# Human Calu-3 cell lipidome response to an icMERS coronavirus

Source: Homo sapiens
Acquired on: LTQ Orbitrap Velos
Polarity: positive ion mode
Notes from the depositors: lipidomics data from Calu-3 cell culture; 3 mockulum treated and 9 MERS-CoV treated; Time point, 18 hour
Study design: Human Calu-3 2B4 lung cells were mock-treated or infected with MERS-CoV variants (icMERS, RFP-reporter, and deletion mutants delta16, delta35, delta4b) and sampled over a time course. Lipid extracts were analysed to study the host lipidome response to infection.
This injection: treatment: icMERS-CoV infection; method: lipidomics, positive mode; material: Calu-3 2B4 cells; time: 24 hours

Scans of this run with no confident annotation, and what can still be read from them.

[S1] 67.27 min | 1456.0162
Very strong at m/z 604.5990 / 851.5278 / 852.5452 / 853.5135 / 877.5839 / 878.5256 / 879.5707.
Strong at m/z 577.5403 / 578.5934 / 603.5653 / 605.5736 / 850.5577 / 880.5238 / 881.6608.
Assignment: Ion formula probably C81H149O17P2+. Another ion of the same compound would help confirm this. Much of the strong signal is not assigned to this ion.

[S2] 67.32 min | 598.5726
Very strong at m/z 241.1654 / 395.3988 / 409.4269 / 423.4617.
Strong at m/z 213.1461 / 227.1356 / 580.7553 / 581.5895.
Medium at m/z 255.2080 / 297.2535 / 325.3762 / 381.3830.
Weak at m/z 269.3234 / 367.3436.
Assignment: Ion formula probably C37H76NO4+.

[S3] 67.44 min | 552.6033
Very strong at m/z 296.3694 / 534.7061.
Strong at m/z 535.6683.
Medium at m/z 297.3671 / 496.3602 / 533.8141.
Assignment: Reads as inorganic or metal-containing ion. Estimated probability 0.65.

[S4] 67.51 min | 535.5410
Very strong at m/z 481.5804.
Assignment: Reads as inorganic or metal-containing ion. A better scan would help confirm this. Estimated probability 0.78.

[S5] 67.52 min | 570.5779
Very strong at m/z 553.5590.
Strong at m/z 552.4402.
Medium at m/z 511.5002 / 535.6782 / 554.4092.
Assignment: Ion formula probably C36H76NO3+. A better scan would help confirm this.

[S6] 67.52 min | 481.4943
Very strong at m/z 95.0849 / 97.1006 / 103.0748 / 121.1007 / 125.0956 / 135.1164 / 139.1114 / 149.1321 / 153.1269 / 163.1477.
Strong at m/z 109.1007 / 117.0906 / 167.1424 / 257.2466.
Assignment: [M+H]+ of C32H64O2; a weak lead is Methyl hentriacontanoate, CCCCCCCCCCCCCCCCCCCCCCCCCCCCCCC(=O)OC or something close to it. Class: Fatty Acyls. Estimated probability 0.51.
Structure candidates for C32H64O2 [M+H]+, most likely first: Methyl hentriacontanoate, CCCCCCCCCCCCCCCCCCCCCCCCCCCCCCC(=O)OC 0.21; ethyl triacontanoate, CCCCCCCCCCCCCCCCCCCCCCCCCCCCCC(=O)OCC 0.05; hexyl hexacosanoate, CCCCCCCCCCCCCCCCCCCCCCCCCC(=O)OCCCCCC 0.04; none of these 0.70
Annotated peaks: 95.0849 = C7H11+; 97.1006 = C7H13+; 103.0748 = C5H11O2+; 109.1007 = C8H13+; 117.0906 = C6H13O2+; 121.1007 = C9H13+; 125.0956 = C8H13O+; 135.1164 = C10H15+; 139.1114 = C9H15O+; 149.1321 = C11H17+; 153.1269 = C10H17O+; 163.1477 = C12H19+; 167.1424 = C11H19O+; 257.2466 = C16H33O2+

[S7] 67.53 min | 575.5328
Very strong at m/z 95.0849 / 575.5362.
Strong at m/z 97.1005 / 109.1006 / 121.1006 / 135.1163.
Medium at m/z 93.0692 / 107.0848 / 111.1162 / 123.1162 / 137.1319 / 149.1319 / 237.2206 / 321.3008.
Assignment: Ion formula probably C36H72NaO3+. Another ion of the same compound would help confirm this. Estimated probability 0.64.
Annotated peaks: 93.0692 = C7H9+; 95.0849 = C7H11+; 97.1005 = C7H13+; 107.0848 = C8H11+; 109.1006 = C8H13+; 111.1162 = C8H15+; 121.1006 = C9H13+; 123.1162 = C9H15+; 135.1163 = C10H15+; 137.1319 = C10H17+; 149.1319 = C11H17+; 237.2206 = C16H29O+; 575.5362 = C36H72NaO3+ (precursor)

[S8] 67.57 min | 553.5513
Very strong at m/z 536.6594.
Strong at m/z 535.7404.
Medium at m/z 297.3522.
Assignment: Ion formula probably C36H73O3+. Another ion of the same compound would help confirm this.

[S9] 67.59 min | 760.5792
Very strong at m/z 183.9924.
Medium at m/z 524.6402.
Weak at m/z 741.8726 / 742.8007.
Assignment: Ion formula probably C42H83NO8P+. A better scan would help confirm this.

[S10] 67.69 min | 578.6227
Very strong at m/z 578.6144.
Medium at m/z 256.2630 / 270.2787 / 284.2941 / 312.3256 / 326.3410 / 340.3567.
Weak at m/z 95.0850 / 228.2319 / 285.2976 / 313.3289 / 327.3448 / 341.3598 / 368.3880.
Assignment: By mass alone: 95.0850 C7H11+. Formula: undetermined. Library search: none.

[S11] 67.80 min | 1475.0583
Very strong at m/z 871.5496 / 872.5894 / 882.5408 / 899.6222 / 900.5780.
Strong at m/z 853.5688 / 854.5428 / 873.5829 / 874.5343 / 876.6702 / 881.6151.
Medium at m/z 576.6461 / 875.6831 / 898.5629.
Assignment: Ion formula probably C81H154NO17P2+. Much of the strong signal is not assigned to this ion.

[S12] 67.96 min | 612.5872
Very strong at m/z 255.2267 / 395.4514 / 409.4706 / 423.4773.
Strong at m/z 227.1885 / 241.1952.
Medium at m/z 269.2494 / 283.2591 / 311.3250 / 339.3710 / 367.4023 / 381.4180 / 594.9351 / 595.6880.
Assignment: Ion formula probably C38H78NO4+.

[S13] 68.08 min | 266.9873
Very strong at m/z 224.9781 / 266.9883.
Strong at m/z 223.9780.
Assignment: Reads as inorganic or metal-containing ion. Estimated probability 0.80.

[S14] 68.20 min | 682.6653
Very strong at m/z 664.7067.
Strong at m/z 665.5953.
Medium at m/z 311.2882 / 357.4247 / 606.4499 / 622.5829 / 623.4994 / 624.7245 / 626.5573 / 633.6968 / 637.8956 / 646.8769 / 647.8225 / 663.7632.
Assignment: Reads as inorganic or metal-containing ion. Estimated probability 0.65.

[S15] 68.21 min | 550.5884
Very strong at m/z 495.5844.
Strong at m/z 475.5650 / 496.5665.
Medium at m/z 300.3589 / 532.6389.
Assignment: Reads as inorganic or metal-containing ion. Estimated probability 0.80.
